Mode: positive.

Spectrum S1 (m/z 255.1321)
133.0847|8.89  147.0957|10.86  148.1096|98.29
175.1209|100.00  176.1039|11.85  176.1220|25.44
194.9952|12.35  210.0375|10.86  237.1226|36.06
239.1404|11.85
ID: [M+H]+ of C12H18N2O4; best candidate, uncertain: pyrraline, NC(CCCCn1c(C=O)ccc1CO)C(=O)O. Class: Carboxylic acids and derivatives. Confidence 0.63. It comes off at 1.2 min.
Structure candidates for C12H18N2O4 [M+H]+, most likely first: 63% pyrraline, NC(CCCCn1c(C=O)ccc1CO)C(=O)O; 3% NCCCCC(C(=O)O)n1c(C=O)ccc1CO (in silico); 34% something else
Peak formulas, by exact mass: 133.0847: C6H13O3+; 175.1209: C11H15N2+ loss of CH4O4; 237.1226: C12H17N2O3+ loss of H2O

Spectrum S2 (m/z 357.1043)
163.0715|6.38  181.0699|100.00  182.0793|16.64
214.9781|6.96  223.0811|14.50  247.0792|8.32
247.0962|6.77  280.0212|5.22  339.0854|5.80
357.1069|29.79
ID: Mass differences fit C6H8O6 to 181.0699. Ranked ion formulas (unconfirmed): C13H17N4O8+ (66% of fragment height); C16H16F3N2O4+ (65% of fragment height). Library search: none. It comes off at 0.9 min.

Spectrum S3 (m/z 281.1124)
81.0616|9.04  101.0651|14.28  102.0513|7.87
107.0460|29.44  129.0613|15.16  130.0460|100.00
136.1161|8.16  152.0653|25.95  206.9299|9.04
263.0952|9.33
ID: Composition C13H17N2O5+; not identified further. A better scan would help confirm this. Some main peaks are unassigned, so the spectrum may be mixed. It comes off at 0.9 min.

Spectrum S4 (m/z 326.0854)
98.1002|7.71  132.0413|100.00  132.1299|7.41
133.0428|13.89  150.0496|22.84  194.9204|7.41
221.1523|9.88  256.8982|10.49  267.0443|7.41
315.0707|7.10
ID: Ion formula probably C14H16NO8+. Confidence 0.64. It comes off at 1.6 min.

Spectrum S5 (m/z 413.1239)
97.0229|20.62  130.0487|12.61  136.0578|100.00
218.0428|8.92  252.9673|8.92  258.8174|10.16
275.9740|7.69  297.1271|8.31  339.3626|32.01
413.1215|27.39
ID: Likely formula C15H20N6O6S ([M+H]+, ion C15H21N6O6S+). Class: 5'-deoxyribonucleosides. A better scan would help confirm this. Confidence 0.90. It comes off at 0.8 min.
Structure candidates for C15H20N6O6S [M+H]+, most likely first: 19% CC(=O)NC(CSCC1OC(n2cnc3c(N)ncnc32)C(O)C1O)C(=O)O (in silico); 81% something else
Peak formulas, by exact mass: 130.0487: C5H8NO3+; 413.1215: C15H21N6O6S+ precursor

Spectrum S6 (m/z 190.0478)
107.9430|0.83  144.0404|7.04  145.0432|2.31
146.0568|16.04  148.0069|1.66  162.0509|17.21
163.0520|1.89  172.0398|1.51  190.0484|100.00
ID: Ion formula probably C10H8NO3+. A better scan would help confirm this. It comes off at 2.0 min.

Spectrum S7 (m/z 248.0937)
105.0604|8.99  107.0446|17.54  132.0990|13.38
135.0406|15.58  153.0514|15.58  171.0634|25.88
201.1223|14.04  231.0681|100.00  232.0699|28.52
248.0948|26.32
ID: Ion formula probably C10H18NO4S+. A better scan would help confirm this. Confidence 0.83. It comes off at 1.3 min.
Peak formulas, by exact mass: 171.0634: C8H11O4+ loss of C2H7NS; 231.0681: C10H15O4S+ loss of NH3; 248.0948: C10H18NO4S+ precursor

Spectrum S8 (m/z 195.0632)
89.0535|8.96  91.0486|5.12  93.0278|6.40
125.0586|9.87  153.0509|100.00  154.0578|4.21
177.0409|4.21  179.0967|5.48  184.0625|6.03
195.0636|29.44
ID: Composition C10H11O4+; not identified further. A better scan would help confirm this. Some main peaks are unassigned, so the spectrum may be mixed. It comes off at 2.0 min.

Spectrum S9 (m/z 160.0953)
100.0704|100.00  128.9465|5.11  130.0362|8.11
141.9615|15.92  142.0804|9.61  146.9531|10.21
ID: Composition C7H14NO3+; not identified further. A better scan would help confirm this. Some main peaks are unassigned, so the spectrum may be mixed. It comes off at 0.8 min.

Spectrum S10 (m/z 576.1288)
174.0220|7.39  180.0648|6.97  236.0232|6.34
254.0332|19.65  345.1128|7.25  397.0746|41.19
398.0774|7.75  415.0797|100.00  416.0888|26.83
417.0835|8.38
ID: Ranked ion formulas (unconfirmed): C33H22NO9+ (96% of fragment height). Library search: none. It comes off at 2.0 min.

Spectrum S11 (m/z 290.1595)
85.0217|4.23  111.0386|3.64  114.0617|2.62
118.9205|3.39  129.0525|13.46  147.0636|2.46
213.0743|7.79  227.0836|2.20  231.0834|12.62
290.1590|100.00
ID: Ion formula probably C13H24NO6+. It comes off at 0.8 min.

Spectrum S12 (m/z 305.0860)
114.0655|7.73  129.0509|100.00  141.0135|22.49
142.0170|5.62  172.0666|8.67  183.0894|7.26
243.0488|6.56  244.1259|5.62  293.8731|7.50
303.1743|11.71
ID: Ion formula probably C12H17O9+. A better scan would help confirm this. Some main peaks are unassigned, so the spectrum may be mixed. It comes off at 1.0 min.

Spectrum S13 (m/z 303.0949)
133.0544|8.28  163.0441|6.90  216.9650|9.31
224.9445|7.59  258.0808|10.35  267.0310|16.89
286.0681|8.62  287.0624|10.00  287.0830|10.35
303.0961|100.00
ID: Composition C13H16N2NaO5+; not identified further. This ion alone may not settle the call. It comes off at 0.9 min.

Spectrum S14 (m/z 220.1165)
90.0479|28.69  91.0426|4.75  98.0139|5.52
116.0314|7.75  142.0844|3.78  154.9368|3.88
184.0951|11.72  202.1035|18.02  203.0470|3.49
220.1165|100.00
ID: Composition C9H18NO5+; not identified further. A better scan would help confirm this. It comes off at 0.9 min.

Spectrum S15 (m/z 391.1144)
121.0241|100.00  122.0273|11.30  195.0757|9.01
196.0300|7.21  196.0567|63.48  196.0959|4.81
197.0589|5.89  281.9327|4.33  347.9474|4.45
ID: Likely formula C9H9NO4 ([2M+H]+, ion C18H19N2O8+). This ion alone may not settle the call. Confidence 0.86. It comes off at 1.0 min.
Peak formulas, by exact mass: 121.0241: C2H5N2O4+; 195.0757: C9H11N2O3+; 196.0959: C10H14NO3+

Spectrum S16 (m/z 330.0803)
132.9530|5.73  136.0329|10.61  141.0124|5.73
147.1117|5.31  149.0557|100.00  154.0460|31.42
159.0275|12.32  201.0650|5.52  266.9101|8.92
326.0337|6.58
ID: Ion formula probably C13H16NO9+. A better scan would help confirm this. Some main peaks are unassigned, so the spectrum may be mixed. It comes off at 1.3 min.

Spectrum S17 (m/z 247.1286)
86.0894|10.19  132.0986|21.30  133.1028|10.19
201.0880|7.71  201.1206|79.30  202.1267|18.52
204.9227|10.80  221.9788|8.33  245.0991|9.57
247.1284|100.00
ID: Composition C10H19N2O5+; not identified further. A better scan would help confirm this. It comes off at 1.1 min.

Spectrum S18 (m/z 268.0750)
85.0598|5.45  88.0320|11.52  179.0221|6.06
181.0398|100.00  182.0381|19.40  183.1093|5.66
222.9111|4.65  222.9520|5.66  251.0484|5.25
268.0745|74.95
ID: [M+H]+ of C11H13N3O3S; best candidate, uncertain: COc1ccc2nc(SCC(N)C(=O)O)[nH]c2c1. A better scan would help confirm this. Confidence 0.66. It comes off at 1.5 min.
Structure candidates for C11H13N3O3S [M+H]+, most likely first: 66% COc1ccc2nc(SCC(N)C(=O)O)[nH]c2c1; 34% something else
Peak formulas, by exact mass: 182.0381: C7H8N3OS+ loss of C4H6O2; 251.0484: C11H11N2O3S+ loss of NH3; 268.0745: C11H14N3O3S+ precursor

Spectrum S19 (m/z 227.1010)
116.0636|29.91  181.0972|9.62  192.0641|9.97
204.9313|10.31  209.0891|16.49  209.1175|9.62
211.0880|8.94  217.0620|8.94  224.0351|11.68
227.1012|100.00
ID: Composition C10H15N2O4+; not identified further. A better scan would help confirm this. It comes off at 0.8 min.

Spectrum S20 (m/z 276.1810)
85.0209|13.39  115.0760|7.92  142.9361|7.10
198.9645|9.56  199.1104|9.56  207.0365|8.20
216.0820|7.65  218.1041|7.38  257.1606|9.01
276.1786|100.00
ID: Composition C13H26NO5+; not identified further. A better scan would help confirm this. It comes off at 1.5 min.

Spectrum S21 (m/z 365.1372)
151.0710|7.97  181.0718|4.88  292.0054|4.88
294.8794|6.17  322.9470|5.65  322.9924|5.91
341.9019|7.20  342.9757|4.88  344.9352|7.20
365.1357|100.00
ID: Composition C20H22NaO5+; not identified further. This ion alone may not settle the call. It comes off at 1.7 min.

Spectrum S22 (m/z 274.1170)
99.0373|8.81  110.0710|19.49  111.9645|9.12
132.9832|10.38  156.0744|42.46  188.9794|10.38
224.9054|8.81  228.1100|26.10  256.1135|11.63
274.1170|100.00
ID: [M+H]+ of C14H15N3O3; a weak lead is O=C(Cc1ccccc1)NC(Cc1cnc[nH]1)C(=O)O or something close to it. It comes off at 1.1 min.

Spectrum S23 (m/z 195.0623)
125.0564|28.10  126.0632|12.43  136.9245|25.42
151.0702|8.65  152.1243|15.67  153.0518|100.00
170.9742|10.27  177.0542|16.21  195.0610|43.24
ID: Mass differences fit C2H2O to 153.0518. Ranked ion formulas (unconfirmed): C8H10F3O2+ (50% of fragment height). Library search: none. It comes off at 1.3 min.

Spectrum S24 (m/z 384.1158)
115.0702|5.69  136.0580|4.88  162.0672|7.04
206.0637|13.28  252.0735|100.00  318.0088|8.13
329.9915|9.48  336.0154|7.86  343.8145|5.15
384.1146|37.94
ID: Likely S-N6-succinyladenosine, O=C(O)CC(Nc1ncnc2c1ncn2C1OC(CO)C(O)C1O)C(=O)O (C14H17N5O8, [M+H]+). Confidence 0.76. It comes off at 1.2 min.
Structure candidates for C14H17N5O8 [M+H]+, most likely first: 76% S-N6-succinyladenosine, O=C(O)CC(Nc1ncnc2c1ncn2C1OC(CO)C(O)C1O)C(=O)O; 24% something else
Peak formulas, by exact mass: 252.0735: C9H10N5O4+ (piece *n1cnc2c(NC(CC(=O)O)C(=O)O)ncnc21); 384.1146: C14H18N5O8+ precursor

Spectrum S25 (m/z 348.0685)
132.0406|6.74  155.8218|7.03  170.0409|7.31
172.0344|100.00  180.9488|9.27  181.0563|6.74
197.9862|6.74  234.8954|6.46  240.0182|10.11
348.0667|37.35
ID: Ion formula probably C14H15NNaO8+. This ion alone may not settle the call. Confidence 0.71. It comes off at 1.4 min.
Peak formulas, by exact mass: 132.0406: C6H7NNaO+; 170.0409: C5H9NNaO4+; 172.0344: C8H7NNaO2+; 348.0667: C14H15NNaO8+ precursor

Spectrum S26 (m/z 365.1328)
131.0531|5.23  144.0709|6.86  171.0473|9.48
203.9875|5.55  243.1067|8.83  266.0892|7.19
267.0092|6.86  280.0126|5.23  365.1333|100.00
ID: Ion formula probably C20H22NaO5+. This ion alone may not settle the call. It comes off at 1.8 min.

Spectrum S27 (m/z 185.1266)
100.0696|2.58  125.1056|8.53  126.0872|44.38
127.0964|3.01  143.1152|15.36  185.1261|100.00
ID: Composition C9H17N2O2+; not identified further. A better scan would help confirm this. It comes off at 1.2 min.

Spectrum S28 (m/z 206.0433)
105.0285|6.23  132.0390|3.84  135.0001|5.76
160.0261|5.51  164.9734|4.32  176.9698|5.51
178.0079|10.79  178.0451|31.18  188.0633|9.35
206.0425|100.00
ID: Ion formula probably C10H8NO4+. It comes off at 1.7 min.

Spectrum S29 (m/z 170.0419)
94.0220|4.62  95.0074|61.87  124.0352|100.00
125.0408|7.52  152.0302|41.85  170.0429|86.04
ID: Mass differences fit H2O to 152.0302, CH2O2 to 124.0352. No formula scored well. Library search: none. It comes off at 0.8 min.

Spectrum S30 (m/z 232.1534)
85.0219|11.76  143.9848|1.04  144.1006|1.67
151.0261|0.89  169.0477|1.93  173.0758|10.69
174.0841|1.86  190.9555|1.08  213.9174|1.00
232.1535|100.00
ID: Composition C11H22NO4+; not identified further. A better scan would help confirm this. It comes off at 0.9 min.

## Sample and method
Species: Homo sapiens
MS platform: maXis
Material: urine
Clinical group: healthy
Data set: DrugMetabolism
Repository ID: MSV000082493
